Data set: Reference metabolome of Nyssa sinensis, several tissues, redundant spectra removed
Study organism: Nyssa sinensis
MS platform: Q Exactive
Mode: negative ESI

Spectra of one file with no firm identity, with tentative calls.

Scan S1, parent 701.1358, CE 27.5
# TRACE, 0-10%
336.0226 509.0723 [C25H17O12-]
# MINOR, 10-30%
191.0561 [C7H11O6-]
# MAJOR, 30-70%
263.0348 701.1345 [C32H29O18- precursor]
# DOMINANT, 70-100%
335.0195
Ion formula probably C32H29O18-.

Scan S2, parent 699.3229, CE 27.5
# TRACE, 0-10%
351.2173 [C20H31O5-] 656.3383
# MINOR, 10-30%
61.9882 71.0138 [C3H3O2-] 85.0295 [C4H5O2-] 95.0502 [C6H7O-] 121.0293 [C7H5O2-] 139.0036 165.0556 [C9H9O3-] 183.0660 [C9H11O4-] 191.0560 [C7H11O6-] 209.0455 [C10H9O5-]
# MAJOR, 30-70%
59.0138 [C2H3O2-] 121.0659 [C8H9O-] 327.2176 [C18H31O5-] 655.3332 [C33H51O13- (loss of CO2)]
# DOMINANT, 70-100%
69.0345 [C4H5O-] 699.3227 [C34H51O15- precursor]
Ion formula probably C34H51O15-.

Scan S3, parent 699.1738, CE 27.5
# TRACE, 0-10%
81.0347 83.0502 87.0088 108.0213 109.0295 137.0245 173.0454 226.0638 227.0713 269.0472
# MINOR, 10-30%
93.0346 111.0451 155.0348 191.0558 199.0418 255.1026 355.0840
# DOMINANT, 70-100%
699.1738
By mass alone: 111.0451 C6H7O2-, 109.0295 C6H5O2-, 93.0346 C6H5O-, 87.0088 C3H3O3-, 83.0502 C5H7O-, 81.0347 C5H5O-.
